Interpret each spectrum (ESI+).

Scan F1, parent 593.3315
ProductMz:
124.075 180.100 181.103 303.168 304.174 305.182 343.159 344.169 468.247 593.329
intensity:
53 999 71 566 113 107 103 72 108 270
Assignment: Tentatively Urobilinogen, CCC1=C(C)C(Cc2[nH]c(Cc3[nH]c(CC4NC(=O)C(C)=C4CC)c(C)c3CCC(=O)O)c(CCC(=O)O)c2C)NC1=O (C33H44N4O6, [M+H]+). Class: Tetrapyrroles and derivatives. (p = 0.64). Eluted at 353 s.
Structure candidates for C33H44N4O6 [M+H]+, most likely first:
Urobilinogen, CCC1=C(C)C(Cc2[nH]c(Cc3[nH]c(CC4NC(=O)C(C)=C4CC)c(C)c3CCC(=O)O)c(CCC(=O)O)c2C)NC1=O (64%)
CCC1=C(C)C(Cc2[nH]c(Cc3[nH]c(CC4NC(=O)C(CC)=C4C)c(C)c3CCC(=O)O)c(CCC(=O)O)c2C)NC1=O (6%)
other (30%)

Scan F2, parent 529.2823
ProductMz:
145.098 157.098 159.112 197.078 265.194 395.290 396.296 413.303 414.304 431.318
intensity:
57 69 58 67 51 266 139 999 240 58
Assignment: Best ion formula, uncertain: C27H45O8S+. Class: Steroids and steroid derivatives. (p = 0.78). Eluted at 344 s.

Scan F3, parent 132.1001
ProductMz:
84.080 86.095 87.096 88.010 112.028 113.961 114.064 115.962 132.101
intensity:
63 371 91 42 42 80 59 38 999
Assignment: Neutral losses: CH2O2 to 86.095. Ion C6H14NO2+, likely [M+H]+ of C6H13NO2; structure open. Class: Carboxylic acids and derivatives. This scan alone may not settle the call. (p = 0.88). Eluted at 345 s.
Structure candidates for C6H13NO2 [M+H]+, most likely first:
Leucine, CC(C)CC(N)C(=O)O (17%)
Isoleucine, CCC(C)C(N)C(=O)O (3%)
other (80%)

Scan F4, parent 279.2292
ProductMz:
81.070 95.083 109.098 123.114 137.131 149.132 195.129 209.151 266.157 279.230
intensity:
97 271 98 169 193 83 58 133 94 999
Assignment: Composition C18H31O2+; not identified further. Eluted at 349 s.

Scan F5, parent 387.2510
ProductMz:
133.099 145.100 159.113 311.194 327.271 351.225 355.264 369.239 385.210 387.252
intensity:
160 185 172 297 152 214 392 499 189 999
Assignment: Neutral losses: H2O to 369.239. Best ion formula, uncertain: C24H35O4+. Eluted at 349 s.

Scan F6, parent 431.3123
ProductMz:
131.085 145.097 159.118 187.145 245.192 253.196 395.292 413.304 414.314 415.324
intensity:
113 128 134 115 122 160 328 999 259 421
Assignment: Neutral losses: 2 H2O to 395.292. Best ion formula, uncertain: C27H43O4+. (p = 0.83). Eluted at 345 s.

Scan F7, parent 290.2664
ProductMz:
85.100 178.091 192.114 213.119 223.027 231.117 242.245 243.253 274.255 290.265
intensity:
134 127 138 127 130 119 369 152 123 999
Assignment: Best ion formula, uncertain: C16H36NO3+. Eluted at 347 s.

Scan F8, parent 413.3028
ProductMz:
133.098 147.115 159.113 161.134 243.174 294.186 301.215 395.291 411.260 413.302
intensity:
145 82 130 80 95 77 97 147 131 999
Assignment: Neutral losses: H2O to 395.291. Best ion formula, uncertain: C27H41O3+. Eluted at 345 s.

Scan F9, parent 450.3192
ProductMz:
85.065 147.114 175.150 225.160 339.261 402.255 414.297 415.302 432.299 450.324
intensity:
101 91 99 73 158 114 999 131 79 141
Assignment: Neutral losses: 2 H2O to 414.297. Tentatively glycodeoxycholic acid, CC(CCC(=O)NCC(=O)O)C1CCC2C3CCC4CC(O)CCC4(C)C3CC(O)C12C (C26H43NO5, [M+H]+). Class: Steroids and steroid derivatives. (p = 0.58). Eluted at 357 s.
Structure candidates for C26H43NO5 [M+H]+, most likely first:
glycodeoxycholic acid, CC(CCC(=O)NCC(=O)O)C1CCC2C3CCC4CC(O)CCC4(C)C3CC(O)C12C (58%)
Glycohyodeoxycholic acid, CC(CCC(=O)NCC(=O)O)C1CCC2C3CC(O)C4CC(O)CCC4(C)C3CCC12C (4%)
other (38%)

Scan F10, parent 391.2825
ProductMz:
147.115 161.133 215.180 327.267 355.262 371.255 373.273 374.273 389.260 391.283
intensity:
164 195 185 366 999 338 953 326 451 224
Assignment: Neutral losses: H2O to 373.273, 2 H2O to 355.262, CH2O2 + H2O to 327.267. Composition C24H39O4+; not identified further. This scan alone may not settle the call. (p = 0.98). Eluted at 348 s.

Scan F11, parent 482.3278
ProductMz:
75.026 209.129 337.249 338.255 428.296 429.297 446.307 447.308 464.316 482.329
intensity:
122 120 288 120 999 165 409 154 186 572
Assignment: Neutral losses: H2O to 464.316, 2 H2O to 446.307, 3 H2O to 428.296. [M+H]+ of C27H47NO4S; a weak lead is CSCCNC(=O)CCC(C)C1CCC2C3C(O)CC4CC(O)CCC4(C)C3CC(O)C12C or something close to it. Class: Steroids and steroid derivatives. (p = 0.52). Eluted at 355 s.
Structure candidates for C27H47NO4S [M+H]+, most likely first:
CSCCNC(=O)CCC(C)C1CCC2C3C(O)CC4CC(O)CCC4(C)C3CC(O)C12C (41%)
CSCCNC(=O)CCC(C)C1CCC2C3C(O)C(O)C4CC(O)CCC4(C)C3CCC12C (12%)
other (47%)

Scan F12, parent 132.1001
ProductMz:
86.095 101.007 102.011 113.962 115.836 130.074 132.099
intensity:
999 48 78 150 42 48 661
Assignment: Neutral losses: CH2O2 to 86.095. Low-mass fragments fit 86.095 C5H12N+. Possible markers: 86.095 (leucine or isoleucine immonium). Candidate ion formulas, none certain: C6H14NO2+ 0.19. Eluted at 343 s.

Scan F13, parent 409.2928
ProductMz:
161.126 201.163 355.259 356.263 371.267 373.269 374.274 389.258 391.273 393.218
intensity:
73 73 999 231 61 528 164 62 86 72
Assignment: Neutral losses: 2 H2O to 373.269, 3 H2O to 355.259. Ion C24H41O5+, likely [M+H]+ of C24H40O5; structure open. Class: Steroids and steroid derivatives. (p = 0.77). Eluted at 347 s.

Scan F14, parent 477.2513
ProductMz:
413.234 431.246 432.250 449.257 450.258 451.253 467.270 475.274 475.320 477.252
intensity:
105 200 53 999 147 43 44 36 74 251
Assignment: Neutral losses: CO to 449.257, CH2O2 to 431.246, CH2O2 + H2O to 413.234. Eluted at 353 s.

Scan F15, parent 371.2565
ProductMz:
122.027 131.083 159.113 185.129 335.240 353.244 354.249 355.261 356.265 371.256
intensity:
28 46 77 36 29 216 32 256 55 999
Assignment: Neutral losses: H2O to 353.244. Ion C24H35O3+, likely [M+H-2H2O]+ of C24H38O5; structure open. Eluted at 334 s.

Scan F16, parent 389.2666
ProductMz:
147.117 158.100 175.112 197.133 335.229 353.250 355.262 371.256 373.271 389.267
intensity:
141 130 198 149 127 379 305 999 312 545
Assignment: Neutral losses: H2O to 371.256. Composition C24H37O4+; not identified further. Eluted at 330 s.

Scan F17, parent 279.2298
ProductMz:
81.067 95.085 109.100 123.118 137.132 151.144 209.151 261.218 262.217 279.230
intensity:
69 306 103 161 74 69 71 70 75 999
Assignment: Neutral losses: H2O to 261.218. Composition C18H31O2+; not identified further. Eluted at 333 s.

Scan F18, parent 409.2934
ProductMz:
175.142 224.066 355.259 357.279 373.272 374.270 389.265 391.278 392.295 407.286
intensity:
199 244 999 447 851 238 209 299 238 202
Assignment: Neutral losses: 2 H2O to 373.272, 3 H2O to 355.259. Composition C24H41O5+; not identified further. Eluted at 357 s.

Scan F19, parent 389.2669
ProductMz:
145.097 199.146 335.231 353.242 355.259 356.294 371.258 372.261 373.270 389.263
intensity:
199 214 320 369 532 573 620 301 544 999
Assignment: Composition C24H37O4+; not identified further. Eluted at 360 s.

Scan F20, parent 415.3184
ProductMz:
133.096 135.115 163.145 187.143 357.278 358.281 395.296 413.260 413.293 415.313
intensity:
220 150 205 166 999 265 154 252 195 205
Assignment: Best ion formula, uncertain: C27H43O3+. Eluted at 349 s.

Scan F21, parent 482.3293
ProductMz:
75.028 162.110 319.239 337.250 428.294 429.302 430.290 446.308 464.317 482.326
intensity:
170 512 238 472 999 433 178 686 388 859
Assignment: Neutral losses: H2O to 464.317, 2 H2O to 446.308, 3 H2O to 428.294. [M+H]+ of C27H47NO4S; a weak lead is CSCCNC(=O)CCC(C)C1CCC2C3C(O)CC4CC(O)CCC4(C)C3CC(O)C12C or something close to it. Class: Steroids and steroid derivatives. This scan alone may not settle the call. (p = 0.52). Eluted at 356 s.
Structure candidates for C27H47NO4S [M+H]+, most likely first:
CSCCNC(=O)CCC(C)C1CCC2C3C(O)CC4CC(O)CCC4(C)C3CC(O)C12C (37%)
CSCCNC(=O)CCC(C)C1CCC2C3C(O)C(O)C4CC(O)CCC4(C)C3CCC12C (11%)
other (52%)

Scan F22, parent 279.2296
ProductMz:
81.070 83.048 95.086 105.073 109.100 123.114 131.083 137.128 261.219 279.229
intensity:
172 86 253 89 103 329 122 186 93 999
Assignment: Neutral losses: H2O to 261.219. Composition C18H31O2+; not identified further. Eluted at 330 s.

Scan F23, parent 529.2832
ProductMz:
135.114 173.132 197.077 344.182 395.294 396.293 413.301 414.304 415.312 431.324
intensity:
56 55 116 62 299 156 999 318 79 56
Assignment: Best ion formula, uncertain: C27H45O8S+. Class: Steroids and steroid derivatives. (p = 0.59). Eluted at 345 s.

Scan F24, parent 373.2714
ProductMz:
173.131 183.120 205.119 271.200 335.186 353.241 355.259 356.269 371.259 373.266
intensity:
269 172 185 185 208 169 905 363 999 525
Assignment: Neutral losses: H2O to 355.259. Best ion formula, uncertain: C24H37O3+. Eluted at 332 s.

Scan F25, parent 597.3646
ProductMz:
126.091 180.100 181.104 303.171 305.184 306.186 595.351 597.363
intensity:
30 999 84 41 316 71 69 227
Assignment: Likely Stercobilinogen, CCC1C(=O)NC(Cc2[nH]c(Cc3[nH]c(CC4NC(=O)C(C)C4CC)c(C)c3CCC(=O)O)c(CCC(=O)O)c2C)C1C (C33H48N4O6, [M+H]+). Class: Tetrapyrroles and derivatives. (p = 0.72). Eluted at 357 s.
Structure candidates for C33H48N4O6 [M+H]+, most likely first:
Stercobilinogen, CCC1C(=O)NC(Cc2[nH]c(Cc3[nH]c(CC4NC(=O)C(C)C4CC)c(C)c3CCC(=O)O)c(CCC(=O)O)c2C)C1C (72%)
other (28%)

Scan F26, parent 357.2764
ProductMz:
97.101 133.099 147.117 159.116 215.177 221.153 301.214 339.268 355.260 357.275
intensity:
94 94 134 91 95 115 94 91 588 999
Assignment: Neutral losses: C4H8 to 301.214. Best ion formula, uncertain: C24H37O2+. Eluted at 357 s.

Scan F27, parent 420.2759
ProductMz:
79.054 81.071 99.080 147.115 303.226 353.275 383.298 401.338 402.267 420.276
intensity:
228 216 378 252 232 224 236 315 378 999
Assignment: Ion C21H42NO5S+, likely [M+H]+ of C21H41NO5S; structure open. This scan alone may not settle the call. (p = 0.92). Eluted at 349 s.

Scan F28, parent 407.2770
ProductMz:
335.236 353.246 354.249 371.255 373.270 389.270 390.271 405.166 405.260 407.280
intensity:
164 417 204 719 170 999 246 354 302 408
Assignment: Neutral losses: 2 H2O to 371.255, 3 H2O to 353.246. Composition C24H39O5+; not identified further. Eluted at 332 s.

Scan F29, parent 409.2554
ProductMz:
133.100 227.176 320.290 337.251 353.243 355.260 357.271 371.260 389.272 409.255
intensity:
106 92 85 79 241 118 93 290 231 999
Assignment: Best ion formula, uncertain: C23H37O6+. Another ion of the same compound would help confirm this. Eluted at 359 s.

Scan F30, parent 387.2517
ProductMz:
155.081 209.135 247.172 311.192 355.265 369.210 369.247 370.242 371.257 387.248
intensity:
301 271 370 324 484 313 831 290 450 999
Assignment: Composition C24H35O4+; not identified further. This scan alone may not settle the call. Eluted at 350 s.

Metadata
Sample origin: Mus musculus
MS platform: maXis
Study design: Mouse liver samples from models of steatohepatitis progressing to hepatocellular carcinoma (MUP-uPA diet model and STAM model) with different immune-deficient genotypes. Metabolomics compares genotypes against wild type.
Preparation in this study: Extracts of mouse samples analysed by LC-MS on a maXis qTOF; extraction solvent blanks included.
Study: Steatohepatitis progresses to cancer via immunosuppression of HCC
